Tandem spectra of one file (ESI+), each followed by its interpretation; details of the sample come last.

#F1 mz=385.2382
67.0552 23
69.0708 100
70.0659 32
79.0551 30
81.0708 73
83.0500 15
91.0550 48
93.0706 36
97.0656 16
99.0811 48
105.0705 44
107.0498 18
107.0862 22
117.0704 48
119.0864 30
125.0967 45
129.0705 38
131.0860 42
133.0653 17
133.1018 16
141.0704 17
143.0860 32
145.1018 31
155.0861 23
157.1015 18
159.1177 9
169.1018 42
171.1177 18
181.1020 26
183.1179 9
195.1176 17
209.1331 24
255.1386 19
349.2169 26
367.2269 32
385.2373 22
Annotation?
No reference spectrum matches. Formula: undetermined. Mass differences fit H2O to 367.2269, 2 H2O to 349.2169. By mass alone: 171.1177 C13H15+, 169.1018 C13H13+, 159.1177 C12H15+, 157.1015 C12H13+, 155.0861 C12H11+, 145.1018 C11H13+, 143.0860 C11H11+, 141.0704 C11H9+, 133.1018 C10H13+, 131.0860 C10H11+, 129.0705 C10H9+, 125.0967 C8H13O+, 119.0864 C9H11+, 117.0704 C9H9+, 107.0862 C8H11+, 107.0498 C7H7O+, 105.0705 C8H9+, 99.0811 C6H11O+, 97.0656 C6H9O+, 93.0706 C7H9+, 91.0550 C7H7+. Often a marker: 91.0550 (benzyl or tropylium); isomers are possible. tR 694 s.

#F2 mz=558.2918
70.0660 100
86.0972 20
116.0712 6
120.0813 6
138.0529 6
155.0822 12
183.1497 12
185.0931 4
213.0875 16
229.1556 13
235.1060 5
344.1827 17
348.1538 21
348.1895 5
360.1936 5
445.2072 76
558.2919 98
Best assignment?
Tentative composition C26H41N5NaO7+. Another ion of the same compound would help confirm this. (p = 0.61). tR 694 s.
Annotated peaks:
70.0660 C4H8N+
86.0972 C5H12N+
116.0712 C5H10NO2+
120.0813 C8H10N+
138.0529 C5H9NNaO2+
155.0822 C7H11N2O2+
183.1497 C10H19N2O+
185.0931 C8H13N2O3+
213.0875 C9H13N2O4+
229.1556 C11H21N2O3+
235.1060 C10H16N2NaO3+
344.1827 C15H26N3O6+
348.1895 C13H26N5O6+
360.1936 C19H26N3O4+ (loss of C7H15N2NaO3)
445.2072 C20H30N4NaO6+ (loss of C6H11NO)
558.2919 C26H41N5NaO7+ precursor

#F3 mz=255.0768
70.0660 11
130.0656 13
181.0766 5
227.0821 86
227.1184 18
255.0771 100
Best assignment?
C14H11N2O3+; most likely C14H10N2O3 as [M+H]+. No structure assigned. This scan alone may not settle the call. (p = 0.91). tR 695 s.
Candidates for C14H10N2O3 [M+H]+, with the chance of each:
13% 9H-Pyrido(3,4-b)indole-3-carboxylic acid, 1-acetyl-, CC(=O)c1nc(C(=O)O)cc2c1[nH]c1ccccc12
4% O=C(O)c1cc2c([nH]c3ccccc32)c(C=CO)n1 (in silico)
3% 5-methyl-4-oxo-1H-1,10-phenanthroline-2-carboxylic acid, Cc1cc2cccnc2c2[nH]c(C(=O)O)cc(=O)c12
80% other
Annotated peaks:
130.0656 C9H8N+ (loss of C5H3NO3)
181.0766 C12H9N2+ (loss of C2H2O3)
227.0821 C13H11N2O2+ (loss of CO)
255.0771 C14H11N2O3+ precursor

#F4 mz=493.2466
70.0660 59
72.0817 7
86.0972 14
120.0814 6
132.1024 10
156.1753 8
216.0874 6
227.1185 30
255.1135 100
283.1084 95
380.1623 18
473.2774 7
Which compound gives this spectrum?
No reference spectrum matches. Formula: undetermined. By mass alone: 156.1753 C10H22N+, 132.1024 C6H14NO2+, 120.0814 C8H10N+, 86.0972 C5H12N+. tR 695 s.

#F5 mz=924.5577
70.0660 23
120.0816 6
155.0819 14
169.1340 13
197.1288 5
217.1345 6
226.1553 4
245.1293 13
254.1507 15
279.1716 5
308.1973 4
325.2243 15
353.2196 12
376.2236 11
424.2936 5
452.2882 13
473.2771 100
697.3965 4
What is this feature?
Tentative composition C47H74N9O10+. (p = 0.65). tR 695 s.
Annotated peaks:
70.0660 C4H8N+
120.0816 C8H10N+
155.0819 C7H11N2O2+
169.1340 C9H17N2O+
197.1288 C10H17N2O2+
217.1345 C13H17N2O+
226.1553 C11H20N3O2+
245.1293 C14H17N2O2+
254.1507 C12H20N3O3+
279.1716 C15H23N2O3+
308.1973 C16H26N3O3+
353.2196 C17H29N4O4+

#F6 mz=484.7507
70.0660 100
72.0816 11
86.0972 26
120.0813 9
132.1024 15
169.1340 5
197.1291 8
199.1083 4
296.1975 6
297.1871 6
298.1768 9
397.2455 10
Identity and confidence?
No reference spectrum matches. Formula: undetermined. By mass alone: 132.1024 C6H14NO2+, 120.0813 C8H10N+, 86.0972 C5H12N+. Often a marker: 86.0972 (leucine or isoleucine immonium); isomers are possible. tR 696 s.

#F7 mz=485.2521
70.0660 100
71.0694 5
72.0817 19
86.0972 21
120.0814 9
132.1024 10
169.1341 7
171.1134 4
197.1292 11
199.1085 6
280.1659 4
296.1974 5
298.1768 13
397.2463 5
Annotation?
C24H33N6O5+; most likely C24H32N6O5 as [M+H]+. No structure assigned. (p = 0.74). tR 696 s.
Annotated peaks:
70.0660 C4H8N+
72.0817 C4H10N+
86.0972 C5H12N+
120.0814 C8H10N+
132.1024 C6H14NO2+
169.1341 C9H17N2O+
171.1134 C8H15N2O2+
197.1292 C10H17N2O2+
199.1085 C9H15N2O3+
280.1659 C14H22N3O3+
296.1974 C15H26N3O3+ (loss of C9H7N3O2)
298.1768 C14H24N3O4+ (loss of C10H9N3O)

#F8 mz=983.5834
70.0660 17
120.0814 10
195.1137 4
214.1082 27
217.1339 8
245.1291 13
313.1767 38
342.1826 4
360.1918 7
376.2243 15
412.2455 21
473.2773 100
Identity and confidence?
C48H80N8NaO12+; most likely C24H40N4O6 as [2M+Na]+. No structure assigned. Another ion of the same compound would help confirm this. (p = 0.73). tR 697 s.
Annotated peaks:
70.0660 C4H8N+
120.0814 C8H10N+
195.1137 C10H15N2O2+
214.1082 C10H16NO4+
217.1339 C13H17N2O+
245.1291 C14H17N2O2+
342.1826 C19H24N3O3+

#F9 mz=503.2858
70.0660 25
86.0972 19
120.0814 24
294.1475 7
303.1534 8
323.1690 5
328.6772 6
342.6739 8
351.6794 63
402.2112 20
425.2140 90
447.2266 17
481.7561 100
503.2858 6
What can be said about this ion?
Tentative composition C24H40N4NaO6+. Another ion of the same compound would help confirm this. tR 697 s.

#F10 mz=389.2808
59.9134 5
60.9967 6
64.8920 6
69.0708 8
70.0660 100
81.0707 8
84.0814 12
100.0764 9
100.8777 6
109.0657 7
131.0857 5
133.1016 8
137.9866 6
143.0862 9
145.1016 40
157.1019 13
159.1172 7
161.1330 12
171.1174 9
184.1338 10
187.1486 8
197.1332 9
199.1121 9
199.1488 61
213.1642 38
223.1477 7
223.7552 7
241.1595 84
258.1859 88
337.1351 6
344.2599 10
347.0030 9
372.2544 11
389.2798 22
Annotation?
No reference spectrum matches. Formula: undetermined. Mass differences fit NH3 to 372.2544. By mass alone: 171.1174 C13H15+, 161.1330 C12H17+, 159.1172 C12H15+, 157.1019 C12H13+, 145.1016 C11H13+, 143.0862 C11H11+, 133.1016 C10H13+, 131.0857 C10H11+, 109.0657 C7H9O+, 100.0764 C5H10NO+, 84.0814 C5H10N+. tR 701 s.

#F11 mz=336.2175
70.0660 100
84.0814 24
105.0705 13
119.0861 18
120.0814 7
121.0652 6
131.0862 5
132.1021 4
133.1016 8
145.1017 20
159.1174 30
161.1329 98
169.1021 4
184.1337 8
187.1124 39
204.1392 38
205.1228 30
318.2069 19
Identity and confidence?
C19H30NO4+; most likely C19H29NO4 as [M+H]+. No structure assigned. (p = 0.80). tR 702 s.
Annotated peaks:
70.0660 C4H8N+
84.0814 C5H10N+
105.0705 C8H9+
119.0861 C9H11+
120.0814 C8H10N+
121.0652 C8H9O+
131.0862 C10H11+
132.1021 C6H14NO2+
133.1016 C10H13+
145.1017 C11H13+ (loss of C8H17NO4)
159.1174 C12H15+ (loss of C7H15NO4)
161.1329 C12H17+ (loss of C7H13NO4)
169.1021 C13H13+ (loss of C6H17NO4)
184.1337 C10H18NO2+ (loss of C9H12O2)
187.1124 C13H15O+ (loss of C6H15NO3)
204.1392 C13H18NO+ (loss of C6H12O3)
205.1228 C13H17O2+ (loss of C6H13NO2)
318.2069 C19H28NO3+ (loss of H2O)

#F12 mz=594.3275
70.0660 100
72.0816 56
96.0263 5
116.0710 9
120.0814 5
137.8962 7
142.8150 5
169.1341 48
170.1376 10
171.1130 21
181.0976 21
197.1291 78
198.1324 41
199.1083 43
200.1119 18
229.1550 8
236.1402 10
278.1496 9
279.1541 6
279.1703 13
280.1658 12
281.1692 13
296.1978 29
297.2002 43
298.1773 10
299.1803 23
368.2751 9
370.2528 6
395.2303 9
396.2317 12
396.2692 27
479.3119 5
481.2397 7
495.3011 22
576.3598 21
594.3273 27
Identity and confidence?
C30H45N5NaO6+; most likely C30H45N5O6 as [M+Na]+. No structure assigned. Class: Polypeptides. Another ion of the same compound would help confirm this. (p = 0.83). tR 703 s.
Annotated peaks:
70.0660 C4H8N+
72.0816 C4H10N+
116.0710 C5H10NO2+
120.0814 C8H10N+
169.1341 C9H17N2O+
171.1130 C8H15N2O2+
181.0976 C9H13N2O2+
197.1291 C10H17N2O2+
198.1324 C6H17N5NaO+
199.1083 C9H15N2O3+
229.1550 C11H21N2O3+
236.1402 C12H18N3O2+
279.1703 C13H21N5O2+•
296.1978 C15H26N3O3+
298.1773 C14H24N3O4+
299.1803 C23H23+
370.2528 C25H33NNa+
395.2303 C19H31N4O5+ (loss of C11H14NNaO)
396.2317 C26H31NNaO+ (loss of C4H14N4O5)
594.3273 C30H45N5NaO6+ precursor

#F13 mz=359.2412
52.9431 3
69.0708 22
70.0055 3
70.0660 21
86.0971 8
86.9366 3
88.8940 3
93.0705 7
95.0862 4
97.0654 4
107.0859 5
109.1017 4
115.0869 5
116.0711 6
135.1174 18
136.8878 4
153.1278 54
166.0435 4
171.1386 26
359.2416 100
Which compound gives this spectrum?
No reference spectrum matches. Formula: undetermined. By mass alone: 153.1278 C10H17O+, 135.1174 C10H15+, 116.0711 C5H10NO2+, 115.0869 C5H11N2O+, 109.1017 C8H13+, 107.0859 C8H11+, 97.0654 C6H9O+, 95.0862 C7H11+, 93.0705 C7H9+, 86.0971 C5H12N+. Often a marker: 86.0971 (leucine or isoleucine immonium); isomers are possible. tR 704 s.

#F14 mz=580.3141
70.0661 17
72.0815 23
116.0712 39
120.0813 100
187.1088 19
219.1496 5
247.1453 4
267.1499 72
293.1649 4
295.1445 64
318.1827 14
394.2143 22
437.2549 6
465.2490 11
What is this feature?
[M+H]+ of C31H41N5O6; probably CC(NC(=O)C(NC(=O)C(Cc1ccccc1)NC(=O)C(N)Cc1ccccc1)C(C)C)C(=O)N1CCCC1C(=O)O or a near isomer. Class: Polypeptides. (p = 0.75). tR 704 s.
Candidates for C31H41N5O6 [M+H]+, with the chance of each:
75% CC(NC(=O)C(NC(=O)C(Cc1ccccc1)NC(=O)C(N)Cc1ccccc1)C(C)C)C(=O)N1CCCC1C(=O)O
25% other
Annotated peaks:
70.0661 C4H8N+
72.0815 C4H10N+
116.0712 C5H10NO2+
120.0813 C8H10N+
187.1088 C8H15N2O3+
219.1496 C13H19N2O+
247.1453 C14H19N2O2+
267.1499 C17H19N2O+
295.1445 C18H19N2O2+
318.1827 C17H24N3O3+
394.2143 C23H28N3O3+ (loss of C8H14N2O3)

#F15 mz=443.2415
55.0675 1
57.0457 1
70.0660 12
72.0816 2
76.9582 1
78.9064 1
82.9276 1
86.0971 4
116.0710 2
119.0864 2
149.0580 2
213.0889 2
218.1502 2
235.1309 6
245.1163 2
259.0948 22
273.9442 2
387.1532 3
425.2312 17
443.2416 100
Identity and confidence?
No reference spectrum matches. Formula: undetermined. Mass differences fit H2O to 425.2312. By mass alone: 119.0864 C9H11+, 116.0710 C5H10NO2+, 86.0971 C5H12N+. Often a marker: 86.0971 (leucine or isoleucine immonium); isomers are possible. tR 706 s.

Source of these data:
Species: Bacillus amyloliquefaciens
MS platform: Q Exactive
Preparation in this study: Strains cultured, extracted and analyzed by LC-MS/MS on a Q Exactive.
Strain: GZYCT-4
Data set: Tiny Earth JGI strains Batch 1
Tags: Tiny Earth, JGI, Antibiotic Discovery
